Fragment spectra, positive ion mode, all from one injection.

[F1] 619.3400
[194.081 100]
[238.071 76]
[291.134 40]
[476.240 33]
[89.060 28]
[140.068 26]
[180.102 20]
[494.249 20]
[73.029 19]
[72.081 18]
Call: Fragments with one fitting formula: 89.060 C4H9O2+, 73.029 C3H5O2+, 72.081 C4H10N+. Commonly read as 89.060 (polyethylene glycol unit), though other structures fit. No formula scored well. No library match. RT 190 s.

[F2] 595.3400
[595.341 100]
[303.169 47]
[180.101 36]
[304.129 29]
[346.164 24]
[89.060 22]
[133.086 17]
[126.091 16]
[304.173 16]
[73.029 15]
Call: Fragments with one fitting formula: 89.060 C4H9O2+, 73.029 C3H5O2+. Commonly read as 89.060 (polyethylene glycol unit), though other structures fit. No formula scored well. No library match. RT 190 s.

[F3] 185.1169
[69.070 100] (C5H9+)
[121.101 76]
[93.070 65] (C7H9+ (loss of C3H8O3))
[81.070 57] (C6H9+)
[97.101 50] (C7H13+ (loss of C3H4O3))
[139.112 40] (C9H15O+ (loss of CH2O2))
[55.055 33] (C4H7+)
[95.086 33] (C7H11+ (loss of C3H6O3))
[97.065 31] (C6H9O+ (loss of C4H8O2))
[79.054 25] (C6H7+)
Call: Likely formula C10H16O3 ([M+H]+, ion C10H17O3+). (p = 0.79). RT 191 s.
Structure candidates, most likely first: 0.18 Sebacic acid, O=C(O)CCCCCCCCC(=O)O as [M+H-H2O]+; 0.03 oxacycloundecane-2,11-dione, O=C1CCCCCCCCC(=O)O1 as [M+H]+; 0.79 none of these

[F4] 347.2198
[60.045 100]
[329.211 87] (C21H29O3+ (loss of H2O))
[283.205 61] (C20H27O+ (loss of CH2O2 + H2O))
[311.199 44] (C21H27O2+ (loss of 2 H2O))
[265.195 35] (C20H25+ (loss of CH6O4))
[330.214 25]
[347.222 23] (precursor)
[283.169 20] (C19H23O2+ (loss of C2H8O2))
[85.065 17] (C5H9O+)
[237.164 15] (C18H21+)
Call: Likely formula C21H30O4 ([M+H]+, ion C21H31O4+). (p = 0.84). RT 191 s.

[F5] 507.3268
[507.329 100] (precursor)
[180.102 12]
[109.101 6] (C8H13+)
[121.101 5]
[107.086 5] (C8H11+)
[95.085 4] (C7H11+)
[81.070 4] (C6H9+)
[133.101 4]
[140.068 4]
[159.117 3] (C12H15+)
Call: Likely formula C27H48O7 ([M+Na]+, ion C27H48NaO7+). This ion alone may not settle the call. (p = 0.80). RT 192 s.

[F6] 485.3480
[395.295 100] (C27H39O2+ (loss of H10O5))
[413.306 88] (C27H41O3+ (loss of H8O4))
[377.284 51]
[109.101 45] (C8H13+)
[431.316 38] (C27H43O4+ (loss of 3 H2O))
[414.309 34]
[81.070 28] (C6H9+)
[396.299 26]
[359.160 25]
[95.086 24] (C7H11+)
Call: Best ion formula, uncertain: C27H49O7+. (p = 0.59). RT 193 s.

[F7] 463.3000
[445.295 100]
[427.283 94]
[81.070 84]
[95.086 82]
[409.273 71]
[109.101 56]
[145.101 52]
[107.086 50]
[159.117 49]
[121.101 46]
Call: Fragments with one fitting formula: 159.117 C12H15+, 145.101 C11H13+, 109.101 C8H13+, 107.086 C8H11+, 95.086 C7H11+, 81.070 C6H9+. No formula scored well. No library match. RT 193 s.

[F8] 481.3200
[81.070 100] (C6H9+)
[109.101 90] (C8H13+)
[99.080 85] (C6H11O+)
[427.281 82] (C27H39O4+ (loss of 3 H2O))
[445.292 76] (C27H41O5+ (loss of 2 H2O))
[95.086 72] (C7H11+)
[159.117 56] (C12H15+)
[409.272 55] (C27H37O3+ (loss of H8O4))
[107.085 53] (C8H11+)
[115.039 47] (C5H7O3+)
Call: Best ion formula, uncertain: C27H45O7+. This ion alone may not settle the call. (p = 0.88). RT 193 s.

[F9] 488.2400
[345.145 100] (C18H21N2O5+)
[180.102 34] (C10H14NO2+)
[109.101 17] (C8H13+)
[346.152 16]
[121.101 16]
[107.085 14] (C8H11+)
[95.086 13] (C7H11+)
[126.091 12] (C7H12NO+)
[81.070 11] (C6H9+)
[85.065 10] (C5H9O+)
Call: Likely formula C25H33N3O7 ([M+H]+, ion C25H34N3O7+). (p = 0.78). RT 193 s.

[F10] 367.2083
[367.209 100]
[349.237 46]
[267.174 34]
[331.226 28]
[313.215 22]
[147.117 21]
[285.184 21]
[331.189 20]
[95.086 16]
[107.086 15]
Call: Losses from the precursor: 2 H2O to 331.189. Fragments with one fitting formula: 147.117 C11H15+, 107.086 C8H11+, 95.086 C7H11+. No formula scored well. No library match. RT 194 s.

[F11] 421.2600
[295.143 100]
[367.227 43] (C24H31O3+ (loss of 3 H2O))
[385.237 37] (C24H33O4+ (loss of 2 H2O))
[339.232 32] (C23H31O2+ (loss of CH6O4))
[296.147 30]
[321.221 27] (C23H29O+)
[403.248 24] (C24H35O5+ (loss of H2O))
[349.216 24] (C24H29O2+ (loss of H8O4))
[368.230 14]
[197.133 14] (C15H17+)
Call: Likely formula C24H36O6 ([M+H]+, ion C24H37O6+). Class: Steroids and steroid derivatives. (p = 0.78). RT 194 s.

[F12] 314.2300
[261.185 100] (C17H25O2+ (loss of 2 H2O + NH3))
[215.180 95] (C16H23+ (loss of CH9NO4))
[269.190 70]
[279.196 58] (C17H27O3+ (loss of H2O + NH3))
[267.174 37]
[159.117 34] (C12H15+)
[95.086 33] (C7H11+)
[187.112 32]
[81.070 31] (C6H9+)
[133.101 31]
Call: Best ion formula, uncertain: C17H32NO4+. A better scan would help confirm this. (p = 0.51). RT 195 s.

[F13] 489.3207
[489.321 100] (precursor)
[180.102 22]
[107.085 21] (C8H11+)
[413.209 20]
[95.086 18] (C7H11+)
[109.101 15] (C8H13+)
[121.101 15]
[288.122 14]
[126.092 13]
[81.070 13] (C6H9+)
Call: Likely formula C27H46O6 ([M+Na]+, ion C27H46NaO6+). This ion alone may not settle the call. (p = 0.80). RT 196 s.

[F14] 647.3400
[232.095 100]
[522.257 82]
[647.346 79] (precursor)
[397.173 36]
[180.102 36] (C10H14NO2+)
[89.060 35]
[503.249 34]
[126.092 29] (C7H12NO+)
[73.029 29] (C3H5O2+)
[148.074 24] (C7H11NNaO+)
Call: Likely formula C34H48N4O7 ([M+Na]+, ion C34H48N4NaO7+). (p = 0.77). RT 196 s.

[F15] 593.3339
[344.173 100]
[343.166 36] (C19H23N2O4+)
[593.334 22] (precursor)
[345.177 20]
[469.256 10] (C28H37O6+)
[468.249 9] (C26H34N3O5+)
[285.159 6] (C17H21N2O2+)
Call: Likely formula C33H44N4O6 ([M+H]+, ion C33H45N4O6+). (p = 0.74). RT 197 s.
Structure candidates for C33H44N4O6 [M+H]+, most likely first: 0.16 CCC1=C(C)C(Cc2[nH]c(C=C3N=C(CC4NC(=O)C(C)C4CC)C(C)=C3CCC(=O)O)c(CCC(=O)O)c2C)NC1=O (in silico); 0.84 none of these

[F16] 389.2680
[353.248 100] (C24H33O2+ (loss of 2 H2O))
[371.258 69] (C24H35O3+ (loss of H2O))
[335.237 33] (C24H31O+ (loss of 3 H2O))
[159.117 33] (C12H15+)
[95.086 29] (C7H11+)
[169.086 27] (C9H13O3+)
[354.251 27]
[179.107 24] (C11H15O2+)
[147.117 23] (C11H15+)
[389.264 23]
Call: [M+H-2H2O]+ of C24H40O6; probably CC(CCC(=O)O)C1CCC2C3C(O)C(O)C4CC(O)CCC4(C)C3CC(O)C12C or a near isomer. Class: Steroids and steroid derivatives. (p = 0.79). RT 198 s.
Structure candidates, most likely first: 0.11 3beta,7alpha,12alpha-Trihydroxychol-5-en-24-oic Acid, CC(CCC(=O)O)C1CCC2C3C(O)C=C4CC(O)CCC4(C)C3CC(O)C12C as [M+H-H2O]+; 0.05 CC(CCC(=O)O)C1CCC2C3C(O)C(O)C4CC(O)CCC4(C)C3CC(O)C12C as [M+H-2H2O]+; 0.04 CC(CCC(=O)O)C1CCC2C3C(=O)C(O)C4CC(O)CCC4(C)C3CCC12C as [M+H-H2O]+; 0.80 none of these

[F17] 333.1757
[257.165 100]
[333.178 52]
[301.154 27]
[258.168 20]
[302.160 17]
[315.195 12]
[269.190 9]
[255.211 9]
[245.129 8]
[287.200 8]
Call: No formula scored well. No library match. RT 201 s.

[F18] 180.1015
[180.102 100] (precursor)
[120.081 11] (C8H10N+ (loss of C2H4O2))
[56.965 8]
[111.968 5]
[162.091 5] (C10H12NO+ (loss of H2O))
[121.088 5]
[97.991 4]
[121.101 4]
[116.002 3]
[120.044 2] (C7H6NO+ (loss of C3H8O))
Call: Likely formula C10H13NO2 ([M+H]+, ion C10H14NO2+). (p = 0.90). RT 201 s.

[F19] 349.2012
[349.200 100] (precursor)
[285.185 80] (C19H25O2+ (loss of CH2O2 + H2O))
[303.195 75] (C19H27O3+ (loss of CH2O2))
[180.102 69]
[331.190 65] (C20H27O4+ (loss of H2O))
[289.180 55] (C18H25O3+ (loss of C2H4O2))
[109.101 53] (C8H13+)
[166.086 42]
[164.107 38]
[267.174 37] (C19H23O+ (loss of CH6O4))
Call: Likely formula C20H28O5 ([M+H]+, ion C20H29O5+). (p = 0.88). RT 202 s.

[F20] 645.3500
[395.181 100] (C19H27N2O7+)
[180.102 55] (C10H14NO2+)
[377.171 44] (C19H25N2O6+)
[466.236 41]
[502.254 34] (C26H36N3O7+)
[126.091 32] (C7H12NO+)
[303.170 30] (C17H23N2O3+)
[503.242 29]
[359.160 29] (C19H23N2O5+)
[166.086 25] (C9H12NO2+)
Call: Best ion formula, uncertain: C33H49N4O9+. This ion alone may not settle the call. (p = 0.86). RT 202 s.

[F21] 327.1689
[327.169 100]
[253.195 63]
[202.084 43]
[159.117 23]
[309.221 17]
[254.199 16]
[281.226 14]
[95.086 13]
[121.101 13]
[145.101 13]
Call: Fragments with one fitting formula: 159.117 C12H15+, 145.101 C11H13+, 95.086 C7H11+. No formula scored well. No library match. RT 202 s.

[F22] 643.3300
[303.170 100] (C17H23N2O3+)
[72.081 81] (C4H10N+)
[180.102 62] (C10H14NO2+)
[126.091 53] (C7H12NO+)
[159.092 53] (C10H11N2+)
[500.239 36] (C26H34N3O7+)
[518.249 36] (C26H36N3O8+)
[347.160 31] (C18H23N2O5+)
[86.096 30] (C5H12N+)
[166.086 28] (C9H12NO2+)
Call: Best ion formula, uncertain: C33H47N4O9+. A better scan would help confirm this. (p = 0.69). RT 203 s.

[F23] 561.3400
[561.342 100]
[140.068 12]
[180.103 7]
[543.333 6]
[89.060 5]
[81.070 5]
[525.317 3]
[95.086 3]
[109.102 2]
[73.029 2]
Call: Losses from the precursor: H2O to 543.333, 2 H2O to 525.317. Fragments with one fitting formula: 109.102 C8H13+, 95.086 C7H11+, 89.060 C4H9O2+, 81.070 C6H9+, 73.029 C3H5O2+. Commonly read as 89.060 (polyethylene glycol unit), though other structures fit. No formula scored well. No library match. RT 203 s.

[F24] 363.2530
[329.175 100]
[299.236 87] (C21H31O+ (loss of CH2O2 + H2O))
[327.232 85] (C22H31O2+ (loss of 2 H2O))
[201.091 80]
[347.186 63]
[253.195 49] (C19H25+)
[271.205 45] (C19H27O+ (loss of C3H8O3))
[121.101 37]
[159.117 32] (C12H15+)
[126.022 32]
Call: Likely formula C22H34O4 ([M+H]+, ion C22H35O4+). Class: Steroids and steroid derivatives. (p = 0.77). RT 204 s.
Structure candidates for C22H34O4 [M+H]+, most likely first: 0.20 CC(C(=O)O)C1CCC2C3CCC4CC(O)CCC4(C)C3C(=O)CC12C; 0.07 CC1CCC2C3CCC(C(C)C(=O)O)C3(C)CC(=O)C23CCCC(C1)O3; 0.06 CC1C(=O)OC2CC3C4CCC5CC(O)C(O)CC5(C)C4CCC3(C)C21; 0.67 none of these

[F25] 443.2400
[443.240 100] (precursor)
[168.102 35]
[353.248 26]
[425.227 25] (C24H34NaO5+ (loss of H2O))
[389.270 24]
[371.258 23]
[293.186 15] (C19H26NaO+)
[81.070 13] (C6H9+)
[95.086 13] (C7H11+)
[109.101 13] (C8H13+)
Call: Likely formula C24H36O6 ([M+Na]+, ion C24H36NaO6+). (p = 0.89). RT 204 s.

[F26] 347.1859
[201.091 100] (C13H13O2+)
[329.175 65] (C20H25O4+ (loss of H2O))
[283.169 29] (C19H23O2+ (loss of CH2O2 + H2O))
[328.235 18]
[330.178 16]
[347.186 15] (precursor)
[202.094 14]
[254.198 12]
[227.107 11] (C15H15O2+)
[161.060 10] (C10H9O2+)
Call: Composition C20H27O5+; not identified further. A better scan would help confirm this. (p = 0.96). RT 205 s.

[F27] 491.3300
[491.335 100] (precursor)
[109.101 14] (C8H13+)
[107.086 14] (C8H11+)
[81.070 13] (C6H9+)
[95.086 12] (C7H11+)
[180.102 12]
[121.101 12]
[159.117 10] (C12H15+)
[133.101 10]
[85.065 9] (C5H9O+)
Call: Likely formula C27H48O6 ([M+Na]+, ion C27H48NaO6+). This ion alone may not settle the call. (p = 0.70). RT 208 s.

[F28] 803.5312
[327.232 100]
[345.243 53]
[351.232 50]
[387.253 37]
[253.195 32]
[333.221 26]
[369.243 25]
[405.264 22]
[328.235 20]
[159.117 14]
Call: Fragments with one fitting formula: 159.117 C12H15+. No formula scored well. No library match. RT 208 s.

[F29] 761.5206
[327.232 100] (C22H31O2+)
[345.243 40] (C22H33O3+)
[253.195 33] (C19H25+)
[328.235 20]
[159.117 13] (C12H15+)
[309.221 11] (C22H29O+)
[299.236 10] (C21H31O+)
[346.246 9]
[281.226 8] (C21H29+)
[271.206 8] (C19H27O+)
Call: Best ion formula, uncertain: C44H73O10+. (p = 0.75). RT 208 s.
Structure candidates for C22H36O5 [2M+H]+, most likely first: 0.30 Bisnorcholic acid, CC(C(=O)O)C1CCC2C3C(O)CC4CC(O)CCC4(C)C3CC(O)C12C; 0.13 Dinoravicholic acid, CC(C(=O)O)C1C(O)CC2C3C(O)CC4CC(O)CCC4(C)C3CCC21C; 0.04 Dinorhyocholic acid, CC(C(=O)O)C1CCC2C3C(O)C(O)C4CC(O)CCC4(C)C3CCC12C; 0.53 none of these

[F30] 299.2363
[299.237 100] (precursor)
[253.159 99]
[281.226 76] (C21H29+ (loss of H2O))
[95.086 34] (C7H11+)
[159.081 31] (C11H11O+)
[145.101 29] (C11H13+)
[121.101 29]
[211.148 28] (C16H19+ (loss of C5H12O))
[81.070 26] (C6H9+)
[133.101 25]
Call: Composition C21H31O+; not identified further. (p = 0.94). RT 208 s.

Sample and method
Organism: Rattus norvegicus
MS platform: Q Exactive
Study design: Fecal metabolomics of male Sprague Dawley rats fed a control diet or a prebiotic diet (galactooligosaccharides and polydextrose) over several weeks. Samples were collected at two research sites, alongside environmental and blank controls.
Material: feces
Title: ONR RatStudy
